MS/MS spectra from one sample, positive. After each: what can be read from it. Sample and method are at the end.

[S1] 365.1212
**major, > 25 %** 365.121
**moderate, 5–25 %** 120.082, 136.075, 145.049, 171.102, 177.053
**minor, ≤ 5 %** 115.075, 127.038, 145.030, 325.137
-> Small ions: 171.102 C9H15O3+, 115.075 C6H11O2+. Formula: undetermined. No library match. RT = 1.4 min

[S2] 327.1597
**major, > 25 %** 239.071 [C15H11O3+ (loss of C5H12O)], 271.097 [C16H15O4+ (loss of C4H8)], 327.159 [precursor]
**moderate, 5–25 %** 105.035, 151.040, 213.051, 241.047, 259.099, 285.112 [C17H17O4+ (loss of C3H6)], 297.112 [C18H17O4+ (loss of C2H6)]
-> C20H23O4+; most likely C20H22O4 as [M+H]+. No structure assigned. A better scan would help confirm this. RT = 1.7 min.
Candidates for C20H22O4 [M+H]+, with the chance of each: Dentatin, C=CC(C)(C)c1c2c(c(OC)c3ccc(=O)oc13)C=CC(C)(C)O2: 29%; COc1cc(C=Cc2cc(O)c(CC=C(C)C)c(O)c2)ccc1O: 13%; CC=CCc1c(C=Cc2ccc(O)c(OC)c2)cc(O)cc1OC: 8%; COc1cc(C=Cc2cc(O)cc(O)c2CC=C(C)C)ccc1O: 5%; COc1ccc(C=Cc2cc(O)c(CC=C(C)C)c(O)c2)cc1O: 4%; none of these: 41%

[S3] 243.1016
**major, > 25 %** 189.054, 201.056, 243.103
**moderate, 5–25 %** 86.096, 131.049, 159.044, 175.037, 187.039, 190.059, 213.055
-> Neutral losses: C4H8 to 187.039. Small ions: 86.096 C5H12N+. Formula: undetermined. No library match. RT = 1.6 min

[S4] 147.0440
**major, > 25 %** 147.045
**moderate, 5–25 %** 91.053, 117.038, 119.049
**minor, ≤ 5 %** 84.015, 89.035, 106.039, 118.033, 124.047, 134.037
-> The ion is C9H7O2+. A better scan would help confirm this. RT = 1.4 min

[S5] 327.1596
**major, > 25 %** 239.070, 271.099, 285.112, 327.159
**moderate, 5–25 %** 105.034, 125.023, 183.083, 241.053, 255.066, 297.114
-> Neutral losses: C3H6 to 285.112. Small ions: 125.023 C6H5O3+. Formula: undetermined. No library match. RT = 1.7 min

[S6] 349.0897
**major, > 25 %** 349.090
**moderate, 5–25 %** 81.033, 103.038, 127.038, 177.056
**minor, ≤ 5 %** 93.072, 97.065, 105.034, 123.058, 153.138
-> Small ions: 97.065 C6H9O+. Formula: undetermined. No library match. RT = 1.5 min

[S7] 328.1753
**major, > 25 %** 135.117 [C10H15+], 310.166 [C16H24NO5+ (loss of H2O)], 328.176 [precursor]
**moderate, 5–25 %** 105.033 [C7H5O+], 136.120, 188.056 [C7H10NO5+], 239.070, 254.102 [C12H16NO5+ (loss of C4H10O)], 271.097, 311.169
-> C16H26NO6+; most likely C16H25NO6 as [M+H]+. No structure assigned. A better scan would help confirm this. RT = 1.8 min

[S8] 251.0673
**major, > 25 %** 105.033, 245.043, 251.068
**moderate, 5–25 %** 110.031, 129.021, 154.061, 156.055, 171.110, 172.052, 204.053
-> Neutral losses: SO3 to 171.110. Small ions: 156.055 C9H6N3+. Formula: undetermined. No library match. RT = 1.3 min

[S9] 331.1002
**major, > 25 %** 105.033 [C7H5O+], 331.101 [precursor]
**moderate, 5–25 %** 106.035, 147.029 [C5H7O5+], 151.038 [C8H7O3+], 169.049 [C8H9O4+], 279.047, 297.059
**minor, ≤ 5 %** 123.046, 287.109 [C11H20NaO7+ (loss of CO2)]
-> C12H20NaO9+; most likely C12H20O9 as [M+Na]+. No structure assigned. A better scan would help confirm this. RT = 1.3 min

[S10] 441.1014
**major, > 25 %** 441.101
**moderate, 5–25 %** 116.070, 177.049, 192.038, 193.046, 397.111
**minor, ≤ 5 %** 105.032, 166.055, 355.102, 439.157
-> Best ion formula, uncertain: C17H22NaO12+. A better scan would help confirm this. RT = 1.4 min

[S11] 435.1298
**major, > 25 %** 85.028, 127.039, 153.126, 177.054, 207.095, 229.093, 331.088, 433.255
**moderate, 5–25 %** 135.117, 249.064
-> Small ions: 135.117 C10H15+, 127.039 C6H7O3+, 85.028 C4H5O2+. Formula: undetermined. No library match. RT = 1.7 min

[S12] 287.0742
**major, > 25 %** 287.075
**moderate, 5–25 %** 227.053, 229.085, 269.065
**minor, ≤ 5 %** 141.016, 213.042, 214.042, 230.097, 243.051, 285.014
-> Best ion formula, uncertain: C10H16NaO8+. A better scan would help confirm this. RT = 1.3 min

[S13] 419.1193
**major, > 25 %** 85.028 [C4H5O2+], 127.038 [C6H7O3+], 139.039 [C7H7O3+], 145.051, 171.066, 195.065 [C10H11O4+], 213.077, 231.049 [C9H11O7+], 237.076 [C12H13O5+], 279.089
-> C17H23O12+; most likely C17H22O12 as [M+H]+. No structure assigned. Class: Organooxygen compounds. RT = 1.4 min.
Candidates for C17H22O12 [M+H]+, with the chance of each: COc1cc(OC2OC(COC(=O)CC(=O)O)C(O)C(O)C2O)cc(OC)c1O (in silico): 10%; COc1cc(OC2OC(COC(=O)CC(=O)O)C(O)C(O)C2O)cc(O)c1OC (in silico): 3%; none of these: 87%

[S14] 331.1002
**major, > 25 %** 105.033 [C7H5O+], 331.101 [precursor]
**moderate, 5–25 %** 123.042 [C5H8NaO2+], 147.029 [C5H7O5+], 151.037 [C6H8NaO3+], 165.036, 169.049 [C8H9O4+], 287.114, 297.060
**minor, ≤ 5 %** 91.053 [C7H7+]
-> C12H20NaO9+; most likely C12H20O9 as [M+Na]+. No structure assigned. A better scan would help confirm this. RT = 1.3 min

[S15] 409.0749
**major, > 25 %** 199.037 [C10H8NaO3+], 233.026 [C6H10NaO8+], 409.075 [precursor]
**moderate, 5–25 %** 136.061, 162.042, 177.054 [C10H9O3+], 281.100
**minor, ≤ 5 %** 145.028 [C9H5O2+], 149.059 [C9H9O2+], 178.061
-> Best ion formula, uncertain: C16H18NaO11+. RT = 1.5 min.
Candidates for C16H18O11 [M+Na]+, with the chance of each: O-Feruloylgalactaric acid, COc1cc(C=CC(=O)OC(C(=O)O)C(O)C(O)C(O)C(=O)O)ccc1O: 20%; none of these: 80%

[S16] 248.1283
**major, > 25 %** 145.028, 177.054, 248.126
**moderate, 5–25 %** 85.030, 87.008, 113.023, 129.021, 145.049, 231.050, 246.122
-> Formula candidates: C14H18NO3+, score 0.69. Top candidate: [M+H]+ of C14H17NO3. Under C14H18NO3+: fragments: 177.054 C10H9O3+, 145.028 C9H5O2+, 113.023 C5H5O3+, 87.008 C3H3O3+. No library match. RT = 1.4 min

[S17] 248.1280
**major, > 25 %** 145.029, 177.054 [C10H9O3+ (loss of C4H9N)], 248.129 [precursor]
**moderate, 5–25 %** 117.035, 178.057
**minor, ≤ 5 %** 85.027, 86.097 [C5H12N+], 146.035, 149.062, 217.044
-> The ion is C14H18NO3+. A better scan would help confirm this. RT = 1.5 min

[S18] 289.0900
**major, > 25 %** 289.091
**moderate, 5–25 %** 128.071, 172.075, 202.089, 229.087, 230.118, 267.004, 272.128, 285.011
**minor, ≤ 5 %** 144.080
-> Small ions: 128.071 C6H10NO2+. Formula: undetermined. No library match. RT = 1.4 min

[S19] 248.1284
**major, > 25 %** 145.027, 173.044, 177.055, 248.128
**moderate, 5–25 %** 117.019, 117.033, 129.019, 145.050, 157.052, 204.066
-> Best ion formula, uncertain: C14H18NO3+. RT = 1.3 min

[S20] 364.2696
**major, > 25 %** 346.260 [C18H36NO5+ (loss of H2O)]
**moderate, 5–25 %** 328.248 [C18H34NO4+ (loss of 2 H2O)], 344.241, 347.264, 364.268 [precursor]
**minor, ≤ 5 %** 81.068, 142.086, 326.234, 329.253, 362.193
-> Best ion formula, uncertain: C18H38NO6+. A better scan would help confirm this. RT = 1.6 min.
Candidates for C18H37NO6 [M+H]+, with the chance of each: OCCCC(O)CCCCCCCCC(O)C1NC(CO)C(O)C1O: 11%; none of these: 89%

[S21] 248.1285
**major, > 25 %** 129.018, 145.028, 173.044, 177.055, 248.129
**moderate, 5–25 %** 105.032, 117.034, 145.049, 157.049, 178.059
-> Best ion formula, uncertain: C14H18NO3+. RT = 1.3 min

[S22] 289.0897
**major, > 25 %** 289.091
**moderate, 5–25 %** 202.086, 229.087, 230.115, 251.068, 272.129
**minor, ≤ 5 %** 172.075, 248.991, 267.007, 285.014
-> Formula: undetermined. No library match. RT = 1.4 min

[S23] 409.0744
**major, > 25 %** 177.054 [C10H9O3+], 233.028, 409.075 [precursor]
**moderate, 5–25 %** 105.034 [C7H5O+], 145.028 [C9H5O2+], 199.038 [C12H7O3+], 215.018 [C8H7O7+]
**minor, ≤ 5 %** 144.103, 178.062 [C10H10O3+•], 234.029
-> C16H18NaO11+; most likely C16H18O11 as [M+Na]+. No structure assigned. RT = 1.4 min.
Candidates for C16H18O11 [M+Na]+, with the chance of each: O-Feruloylgalactaric acid, COc1cc(C=CC(=O)OC(C(=O)O)C(O)C(O)C(O)C(=O)O)ccc1O: 20%; none of these: 80%

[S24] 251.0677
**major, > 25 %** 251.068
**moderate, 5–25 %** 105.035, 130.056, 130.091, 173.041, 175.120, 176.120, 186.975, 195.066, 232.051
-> Formula: undetermined. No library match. RT = 1.4 min

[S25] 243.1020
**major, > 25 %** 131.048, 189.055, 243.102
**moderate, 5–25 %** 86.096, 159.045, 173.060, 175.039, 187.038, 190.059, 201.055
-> Neutral losses: C3H6 to 201.055, C4H8 to 187.038, C5H8 to 175.039. Small ions: 86.096 C5H12N+. Formula: undetermined. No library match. RT = 1.6 min

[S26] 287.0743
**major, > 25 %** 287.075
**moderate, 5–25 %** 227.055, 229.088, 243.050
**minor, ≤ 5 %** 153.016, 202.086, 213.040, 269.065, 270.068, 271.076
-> Best ion formula, uncertain: C10H16NaO8+. A better scan would help confirm this. RT = 1.3 min

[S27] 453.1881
**major, > 25 %** 160.076 [C10H10NO+], 229.086 [C14H13O3+], 453.188 [precursor]
**moderate, 5–25 %** 177.055 [C10H9O3+], 205.132, 230.091
**minor, ≤ 5 %** 127.042, 145.047, 175.040, 202.087
-> C21H29N2O9+; most likely C21H28N2O9 as [M+H]+. No structure assigned. A better scan would help confirm this. RT = 1.3 min.
Candidates for C21H28N2O9 [M+H]+, with the chance of each: CN(C)CCc1c[nH]c2ccc(OC3OC(COC(=O)CC(=O)O)C(O)C(O)C3O)cc12 (in silico): 10%; CN(C)CCc1c[nH]c2cccc(OC3OC(COC(=O)CC(=O)O)C(O)C(O)C3O)c12 (in silico): 5%; none of these: 85%

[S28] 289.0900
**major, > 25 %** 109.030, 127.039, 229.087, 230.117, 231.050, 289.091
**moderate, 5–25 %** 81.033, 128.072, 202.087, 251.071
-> Small ions: 127.039 C6H7O3+. Formula: undetermined. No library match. RT = 1.4 min

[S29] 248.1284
**major, > 25 %** 145.027 [C9H5O2+], 177.055 [C10H9O3+ (loss of C4H9N)], 248.129 [precursor]
**moderate, 5–25 %** 117.033 [C8H5O+], 149.060 [C9H9O2+ (loss of C5H9NO)], 178.060
**minor, ≤ 5 %** 146.034
-> The ion is C14H18NO3+. A better scan would help confirm this. RT = 1.5 min

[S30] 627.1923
**major, > 25 %** 287.075 [C12H15O8+], 319.082 [C16H15O7+]
**moderate, 5–25 %** 85.027, 129.056, 153.017, 177.053, 195.029 [C9H7O5+], 245.081 [C14H13O4+], 273.077, 320.084
-> Tentatively COc1cc(C2Oc3cc(O)cc(O)c3C(=O)C2OC2OC(COC3OC(C)C(O)C(O)C3O)C(O)C(O)C2O)ccc1O or a related isomer (C28H34O16, [M+H]+). Class: Flavonoids. RT = 1.8 min.
Candidates for C28H34O16 [M+H]+, with the chance of each: COc1cc(C2Oc3cc(O)cc(O)c3C(=O)C2OC2OC(COC3OC(C)C(O)C(O)C3O)C(O)C(O)C2O)ccc1O: 8%; COc1ccc(C2Oc3cc(OC4OC(CO)C(O)C(O)C4OC4OC(C)C(O)C(O)C4O)cc(O)c3C(=O)C2O)cc1O: 7%; none of these: 85%

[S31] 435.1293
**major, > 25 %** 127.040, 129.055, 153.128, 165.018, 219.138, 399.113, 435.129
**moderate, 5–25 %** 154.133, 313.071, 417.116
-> Small ions: 153.128 C10H17O+, 129.055 C6H9O3+. Formula: undetermined. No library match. RT = 1.7 min

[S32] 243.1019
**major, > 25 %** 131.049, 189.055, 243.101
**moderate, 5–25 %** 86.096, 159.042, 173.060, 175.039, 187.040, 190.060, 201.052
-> Neutral losses: C5H8 to 175.039. Small ions: 86.096 C5H12N+. Possible markers: 86.096 (leucine or isoleucine immonium). Formula: undetermined. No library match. RT = 1.6 min

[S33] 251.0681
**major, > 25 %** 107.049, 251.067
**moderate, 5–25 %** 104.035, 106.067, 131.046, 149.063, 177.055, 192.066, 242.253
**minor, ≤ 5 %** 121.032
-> Small ions: 107.049 C7H7O+, 104.035 C3H6NO3+. Formula: undetermined. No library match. RT = 1.6 min

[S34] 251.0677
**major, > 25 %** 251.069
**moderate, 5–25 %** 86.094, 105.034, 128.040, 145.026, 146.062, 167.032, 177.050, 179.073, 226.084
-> Best ion formula, uncertain: C14H12NaO3+. A better scan would help confirm this. RT = 1.6 min

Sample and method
Organism: Citrus sinensis
Acquired on: maXis 4G
Preparation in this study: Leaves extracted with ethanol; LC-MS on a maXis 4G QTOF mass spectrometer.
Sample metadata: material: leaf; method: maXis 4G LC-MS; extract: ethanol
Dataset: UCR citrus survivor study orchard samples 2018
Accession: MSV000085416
